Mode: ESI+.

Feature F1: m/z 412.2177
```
259.0805   6
163.0599   18 [C6H11O5+]
150.0759   14 [C5H12NO4+]
145.0494   60 [C6H9O4+]
133.0495   91 [C5H9O4+]
127.0390   25 [C6H7O3+]
115.0391   100 [C5H7O3+]
97.0287   48 [C5H5O2+]
87.0445   31 [C4H7O2+]
85.0289   55 [C4H5O2+]
83.0859   6 [C6H11+]
73.0290   24 [C3H5O2+]
69.0341   20 [C4H5O+]
57.0342   10 [C3H5O+]
```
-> [M+NH4]+ of C17H30O10; a weak lead is CC(C)=CCCOC1OC(COC2OCC(O)(CO)C2O)C(O)C(O)C1O or something close to it. Class: Fatty Acyls. RT = 4.3 min

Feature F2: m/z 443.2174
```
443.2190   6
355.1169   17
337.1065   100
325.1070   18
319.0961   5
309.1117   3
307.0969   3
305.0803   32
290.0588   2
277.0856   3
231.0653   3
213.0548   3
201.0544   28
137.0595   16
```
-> Best ion formula, uncertain: C24H31N2O6+. Some main peaks are unassigned, so the spectrum may be mixed. RT = 4.3 min

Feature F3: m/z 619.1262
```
619.1273   80 [C26H28NaO16+ precursor]
325.0314   6 [C15H10NaO7+]
317.0841   100 [C11H18NaO9+]
185.0420   5 [C6H10NaO5+]
163.0387   19 [C9H7O3+]
```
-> [M+Na]+ of C26H28O16; a weak lead is Quercetin 3-sambubioside, O=c1c(OC2OC(CO)C(O)C(O)C2OC2OCC(O)C(O)C2O)c(-c2ccc(O)c(O)c2)oc2cc(O)cc(O)c12 or something close to it. RT = 4.3 min.
Candidates for C26H28O16 [M+Na]+, with the chance of each: 29% Quercetin 3-sambubioside, O=c1c(OC2OC(CO)C(O)C(O)C2OC2OCC(O)C(O)C2O)c(-c2ccc(O)c(O)c2)oc2cc(O)cc(O)c12; 5% Quercetin-3-O-vicianoside, O=c1c(OC2OC(COC3OCC(O)C(O)C3O)C(O)C(O)C2O)c(-c2ccc(O)c(O)c2)oc2cc(O)cc(O)c12; 66% none of these

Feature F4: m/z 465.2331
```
303.0498   100
231.1378   4
153.1272   48 [C10H17O+]
145.0497   6 [C6H9O4+]
135.1168   25 [C10H15+]
133.0495   33 [C5H9O4+]
127.0390   5 [C6H7O3+]
115.0391   22 [C5H7O3+]
107.0856   10 [C8H11+]
97.0288   11 [C5H5O2+]
93.0704   6 [C7H9+]
87.0446   9 [C4H7O2+]
85.0290   12 [C4H5O2+]
69.0342   7 [C4H5O+]
```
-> Ion formula C21H37O11+; adduct and structure open. RT = 4.3 min

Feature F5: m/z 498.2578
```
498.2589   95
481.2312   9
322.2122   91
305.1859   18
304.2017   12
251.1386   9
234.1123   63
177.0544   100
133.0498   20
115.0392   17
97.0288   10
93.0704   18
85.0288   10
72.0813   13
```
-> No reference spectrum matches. Formula candidates: C25H37N3NaO6+ (score 0.29, explains 97%). Fragments with one fitting formula: 133.0498 C5H9O4+, 115.0392 C5H7O3+, 97.0288 C5H5O2+, 93.0704 C7H9+, 85.0288 C4H5O2+, 72.0813 C4H10N+. RT = 4.4 min

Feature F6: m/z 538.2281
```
341.1380   15 [C20H21O5+]
329.1381   8 [C19H21O5+]
323.1273   18
311.1273   55 [C19H19O4+]
291.1010   7 [C19H15O3+]
279.1011   20 [C18H15O3+]
251.1065   7 [C17H15O2+]
205.0859   7 [C12H13O3+]
193.0858   7 [C11H13O3+]
187.0751   9 [C12H11O2+]
175.0752   37 [C11H11O2+]
161.0594   26 [C10H9O2+]
149.0597   6 [C9H9O2+]
137.0596   100 [C8H9O2+]
```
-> [M+NH4]+ of C26H32O11; a weak lead is COc1cc(C2Oc3c(OC)cc(C=CCO)cc3C2COC2OC(CO)C(O)C(O)C2O)ccc1O or something close to it. Class: 2-arylbenzofuran flavonoids. RT = 4.4 min.
Candidates for C26H32O11 [M+NH4]+, with the chance of each: 30% Dehydrodiconiferyl alcohol 4-O-beta-D-glucopyranoside, COc1cc(C2Oc3c(OC)cc(C=CCO)cc3C2CO)ccc1OC1OC(CO)C(O)C(O)C1O; 5% COc1cc(C2Oc3c(OC)cc(C=CCO)cc3C2COC2OC(CO)C(O)C(O)C2O)ccc1O; 5% COc1cc(C2Oc3c(OC)cc(C=CCOC4OC(CO)C(O)C(O)C4O)cc3C2CO)ccc1O; 60% none of these

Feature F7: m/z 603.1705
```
425.2518   3
365.1043   3
363.0899   10
317.0827   5
309.0968   2
291.0857   3
231.0648   3
165.0550   3
147.0440   100 [C9H7O2+]
```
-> Best ion formula, uncertain: C29H31O14+. RT = 4.5 min

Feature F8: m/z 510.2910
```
510.2886   10 [C23H44NO11+ precursor]
295.1016   3
153.1273   100 [C10H17O+]
135.1168   10 [C10H15+]
133.0494   14 [C5H9O4+]
115.0391   16 [C5H7O3+]
97.0287   4 [C5H5O2+]
87.0445   2
85.0291   2
69.0340   3
```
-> Best ion formula, uncertain: C23H44NO11+. RT = 4.5 min

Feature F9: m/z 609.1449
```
345.0596   3
303.0497   100 [C15H11O7+]
187.0596   3
145.0495   10 [C6H9O4+]
127.0390   25 [C6H7O3+]
109.0288   4
103.0393   10 [C4H7O3+]
99.0445   3
97.0287   6 [C5H5O2+]
85.0289   10 [C4H5O2+]
```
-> [M+H]+ of C27H28O16; a weak lead is CC(O)(CC(=O)O)CC(=O)OCC1OC(Oc2c(-c3ccc(O)c(O)c3)oc3cc(O)cc(O)c3c2=O)C(O)C(O)C1O or something close to it. RT = 4.7 min.
Candidates for C27H28O16 [M+H]+, with the chance of each: 34% CC(O)(CC(=O)O)CC(=O)OCC1OC(Oc2c(-c3ccc(O)c(O)c3)oc3cc(O)cc(O)c3c2=O)C(O)C(O)C1O; 66% none of these

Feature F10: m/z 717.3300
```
717.3288   100 [C32H54NaO16+ precursor]
539.2831   8 [C26H44NaO10+]
537.2669   24 [C26H42NaO10+]
407.2404   37 [C21H36NaO6+]
405.2241   8 [C21H34NaO6+]
335.0945   37 [C11H20NaO10+]
333.0788   50 [C11H18NaO10+]
203.0523   29 [C6H12NaO6+]
201.0368   5 [C6H10NaO6+]
80.0794   3
```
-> Likely formula C32H54O16 ([M+Na]+, ion C32H54NaO16+). RT = 4.7 min.
Candidates for C32H54O16 [M+Na]+, with the chance of each: 26% Atractyloside E, C=C1CC(OC2OC(COC3OCC(O)(CO)C3O)C(O)C(O)C2O)CC2(C)CCC(C(C)(C)OC3OC(CO)C(O)C(O)C3O)CC12; 74% none of these

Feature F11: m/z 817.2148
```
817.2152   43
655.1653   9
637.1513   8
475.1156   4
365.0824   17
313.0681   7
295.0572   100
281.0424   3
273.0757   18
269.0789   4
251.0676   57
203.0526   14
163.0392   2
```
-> Best ion formula, uncertain: C38H41O20+. A better scan would help confirm this. RT = 4.8 min

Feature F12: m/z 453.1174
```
347.0912   3
291.0861   5 [C15H15O6+]
273.0753   100 [C15H13O5+]
259.0598   3
245.0805   3
241.0491   62 [C14H9O4+]
213.0544   17 [C13H9O3+]
189.0546   5 [C11H9O3+]
185.0600   3
163.0388   28 [C9H7O3+]
133.0285   4
```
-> Best ion formula, uncertain: C24H21O9+. RT = 4.8 min

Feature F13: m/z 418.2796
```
211.1691   100 [C13H23O2+]
193.1587   42 [C13H21O+]
175.1480   19 [C13H19+]
137.0959   5 [C9H13O+]
135.1169   29 [C10H15+]
133.1015   5 [C10H13+]
121.1014   2
119.0857   14 [C9H11+]
109.1013   18 [C8H13+]
95.0859   4
```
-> Likely formula C21H36O7 ([M+NH4]+, ion C21H40NO7+). RT = 4.8 min

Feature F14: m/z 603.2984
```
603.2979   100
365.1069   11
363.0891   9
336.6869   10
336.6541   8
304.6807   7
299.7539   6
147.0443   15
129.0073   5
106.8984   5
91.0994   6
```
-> Best ion formula, uncertain: C27H48NaO13+. RT = 4.9 min

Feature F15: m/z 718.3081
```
617.9572   8
397.1646   9 [C23H25O6+]
367.1530   22 [C22H23O5+]
336.6862   16
300.0031   7
245.0400   8
219.1012   100 [C13H15O3+]
137.0591   10 [C8H9O2+]
88.0534   7
52.9604   6
```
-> Likely formula C36H44O14 ([M+NH4]+, ion C36H48NO14+). A better scan would help confirm this. RT = 4.9 min

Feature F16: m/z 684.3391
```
684.3382   28 [C38H46N5O7+ precursor]
537.2706   21 [C29H37N4O6+]
468.2126   14 [C25H30N3O6+]
390.1807   100 [C23H24N3O3+]
346.1913   14 [C22H24N3O+]
275.1388   10 [C15H19N2O3+]
259.1440   34 [C15H19N2O2+]
245.1282   20 [C14H17N2O2+]
231.1490   17 [C14H19N2O+]
217.1333   45 [C13H17N2O+]
146.0600   34 [C9H8NO+]
120.0809   29 [C8H10N+]
86.0969   18 [C5H12N+]
70.0658   58 [C4H8N+]
```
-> Likely formula C38H45N5O7 ([M+H]+, ion C38H46N5O7+). RT = 5.1 min

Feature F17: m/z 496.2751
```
325.1124   3
163.0600   16 [C6H11O5+]
145.0494   47 [C6H9O4+]
137.1324   47 [C10H17+]
127.0390   19 [C6H7O3+]
109.0286   3
97.0288   8 [C5H5O2+]
95.0859   12 [C7H11+]
91.0395   3
85.0289   42 [C4H5O2+]
81.0704   100 [C6H9+]
79.0548   2
69.0342   2
```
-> [M+NH4]+ of C22H38O11; a weak lead is Jasminoside N, CC(C)=CCCC(C)=CCOC1OC(COC2OC(CO)C(O)C(O)C2O)C(O)C(O)C1O or something close to it. RT = 5.1 min.
Candidates for C22H38O11 [M+NH4]+, with the chance of each: 12% Jasminoside N, CC(C)=CCCC(C)=CCOC1OC(COC2OC(CO)C(O)C(O)C2O)C(O)C(O)C1O; 9% C=CC(C)(CCC=C(C)C)OC1OC(CO)C(OC2OC(CO)C(O)C(O)C2O)C(O)C1O; 6% CC(C)=CCCC(C)=CCOC1OC(CO)C(OC2OC(CO)C(O)C(O)C2O)C(O)C1O; 3% C=CC(C)(CCC=C(C)C)OC1OC(COC2OC(CO)C(O)C(O)C2O)C(O)C(O)C1O (in silico); 70% none of these

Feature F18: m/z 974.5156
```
450.5281   2
325.1125   31 [C12H21O10+]
289.0903   4
271.0814   2
163.0600   41 [C6H11O5+]
145.0493   77 [C6H9O4+]
137.1324   73 [C10H17+]
127.0390   23 [C6H7O3+]
109.0289   4
97.0288   10 [C5H5O2+]
95.0858   10 [C7H11+]
85.0289   44 [C4H5O2+]
81.0704   100 [C6H9+]
79.0549   3
```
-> Likely formula C22H38O11 ([2M+NH4]+, ion C44H80NO22+). Another ion of the same compound would help confirm this. RT = 5.1 min

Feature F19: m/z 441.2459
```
441.2456   100 [C21H38NaO8+ precursor]
397.1831   18 [C18H30NaO8+ (C3H8 lost)]
355.1701   2
289.0528   2
261.1816   2 [C15H26NaO2+]
203.0526   3 [C6H12NaO6+]
133.0494   1 [C5H9O4+]
128.0425   1
115.0392   2 [C5H7O3+]
97.0287   1 [C5H5O2+]
85.0291   1 [C4H5O2+]
69.0706   1 [C5H9+]
```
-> Likely formula C21H38O8 ([M+Na]+, ion C21H38NaO8+). RT = 5.1 min

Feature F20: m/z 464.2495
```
259.0813   10 [C11H15O7+]
241.0710   9 [C11H13O6+]
153.1277   10 [C10H17O+]
145.0493   28 [C6H9O4+]
135.1168   77 [C10H15+]
133.0494   50 [C5H9O4+]
127.0392   16 [C6H7O3+]
115.0393   45 [C5H7O3+]
107.0855   34 [C8H11+]
97.0288   21 [C5H5O2+]
93.0703   100 [C7H9+]
85.0288   29 [C4H5O2+]
79.0550   9 [C6H7+]
73.0291   19 [C3H5O2+]
```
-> [M+NH4]+ of C21H34O10; a weak lead is CC1(C)C2C=C(COC3OC(COC4OCC(O)(CO)C4O)C(O)C(O)C3O)CC1C2 or something close to it. RT = 5.2 min.
Candidates for C21H34O10 [M+NH4]+, with the chance of each: 7% CC1(C)C2CC=C(COC3OC(COC4OCC(O)(CO)C4O)C(O)C(O)C3O)C1C2; 6% CC1(C)C2CC=C(COC3OC(COC4OC(CO)C(O)C4O)C(O)C(O)C3O)C1C2; 6% CC1(C)C2C=C(COC3OC(COC4OCC(O)(CO)C4O)C(O)C(O)C3O)CC1C2; 5% CC1(C)C2CC=C(COC3OC(COC4OCC(O)C(O)C4O)C(O)C(O)C3O)C1C2; 76% none of these

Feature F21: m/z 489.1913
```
489.1927   22 [C29H29O7+ precursor]
471.1799   14 [C29H27O6+ (H2O lost)]
418.1408   19 [C25H22O6+•]
365.1387   13 [C22H21O5+]
347.1270   46 [C22H19O4+]
336.6818   9
335.1271   92 [C21H19O4+]
321.1110   20
315.1009   26 [C21H15O3+]
303.1008   14 [C20H15O3+]
287.1059   10 [C20H15O2+]
187.0755   12 [C12H11O2+]
151.0751   15 [C9H11O2+]
137.0596   100 [C8H9O2+]
```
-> Best ion formula, uncertain: C29H29O7+. RT = 5.2 min

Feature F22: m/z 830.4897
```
453.3364   95 [C30H45O3+]
443.3493   13
435.3250   26 [C30H43O2+]
407.3293   57
205.1585   100 [C14H21O+]
203.1796   27 [C15H23+]
201.1628   23
187.1475   24 [C14H19+]
177.1637   18 [C13H21+]
163.0600   21 [C6H11O5+]
145.0493   71 [C6H9O4+]
127.0388   33 [C6H7O3+]
97.0289   14 [C5H5O2+]
85.0289   75 [C4H5O2+]
```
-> [M+NH4]+ of C42H68O15; a weak lead is CC1(C)CCC2(C(=O)OC3OC(CO)C(O)C(O)C3OC3OC(CO)C(O)C(O)C3O)CCC3(C)C(=CCC4C5(C)CC(O)C(O)C(C)(C)C5CCC43C)C2C1O or something close to it. Class: Prenol lipids. RT = 5.3 min.
Candidates for C42H68O15 [M+NH4]+, with the chance of each: 33% CC1(C)CCC2(C(=O)OC3OC(CO)C(O)C(O)C3OC3OC(CO)C(O)C(O)C3O)CCC3(C)C(=CCC4C5(C)CC(O)C(O)C(C)(C)C5CCC43C)C2C1O; 3% CC1(C)CCC2(C(=O)OC3OC(COC4OC(CO)C(O)C(O)C4O)C(O)C(O)C3O)CCC3(C)C(=CCC4C5(C)CC(O)C(O)C(C)(C)C5CCC43C)C2C1O; 64% none of these

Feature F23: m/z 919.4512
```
471.2197   100 [C21H36NaO10+]
335.0944   10 [C11H20NaO10+]
333.0788   22 [C11H18NaO10+]
```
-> Likely formula C21H36O10 ([2M+Na]+, ion C42H72NaO20+). Another ion of the same compound would help confirm this. RT = 5.3 min

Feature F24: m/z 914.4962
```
295.1022   31 [C11H19O9+]
259.0810   24 [C11H15O7+]
241.0709   8 [C11H13O6+]
163.0600   21 [C6H11O5+]
145.0494   35 [C6H9O4+]
137.1324   81 [C10H17+]
133.0495   27 [C5H9O4+]
127.0391   14 [C6H7O3+]
115.0391   13 [C5H7O3+]
97.0287   17 [C5H5O2+]
95.0858   10 [C7H11+]
85.0289   19 [C4H5O2+]
81.0704   100 [C6H9+]
73.0291   11 [C3H5O2+]
```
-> Best ion formula, uncertain: C42H76NO20+. RT = 5.3 min

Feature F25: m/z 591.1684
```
591.1656   43 [C26H32NaO14+ precursor]
513.1999   3
483.1104   100 [C19H24NaO13+]
446.3047   3
347.0942   39 [C12H20NaO10+]
156.1589   3
147.1296   3
134.0268   3
111.8528   3
56.9897   3
```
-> Best ion formula, uncertain: C26H32NaO14+. RT = 5.4 min

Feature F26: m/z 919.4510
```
471.2196   100 [C21H36NaO10+]
335.0949   13 [C11H20NaO10+]
333.0786   25 [C11H18NaO10+]
```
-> Best ion formula, uncertain: C42H72NaO20+. Another ion of the same compound would help confirm this. RT = 5.4 min

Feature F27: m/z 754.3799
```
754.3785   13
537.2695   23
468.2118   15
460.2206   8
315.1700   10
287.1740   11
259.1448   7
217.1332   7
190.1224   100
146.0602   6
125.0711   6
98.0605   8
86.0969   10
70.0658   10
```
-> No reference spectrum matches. No formula scored well. Fragments with one fitting formula: 125.0711 C6H9N2O+, 98.0605 C5H8NO+, 86.0969 C5H12N+. RT = 5.4 min

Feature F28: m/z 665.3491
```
654.0666   3
386.0779   2
324.2168   100 [C18H30NO4+]
306.2063   12 [C18H28NO3+]
297.9417   3
278.2114   28 [C17H28NO2+]
260.2007   4
151.1116   25 [C10H15O+]
145.0490   5 [C6H9O4+]
132.1019   20 [C6H14NO2+]
129.8356   3
86.0970   10 [C5H12N+]
85.0289   5 [C4H5O2+]
81.9595   2
```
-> Best ion formula, uncertain: C30H53N2O14+. Another ion of the same compound would help confirm this. RT = 5.4 min

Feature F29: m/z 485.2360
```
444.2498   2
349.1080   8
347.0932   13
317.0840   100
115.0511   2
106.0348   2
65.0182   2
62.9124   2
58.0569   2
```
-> Best ion formula, uncertain: C24H37O10+. A better scan would help confirm this. RT = 5.6 min

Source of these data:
Sample origin: Plumeria rubra
Mass spectrometer: Orbitrap Fusion
Study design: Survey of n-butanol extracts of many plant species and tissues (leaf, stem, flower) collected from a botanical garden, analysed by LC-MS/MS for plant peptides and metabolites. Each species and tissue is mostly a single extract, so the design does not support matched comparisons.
Setting: botanical garden, adult live plants
Material: stem
Study: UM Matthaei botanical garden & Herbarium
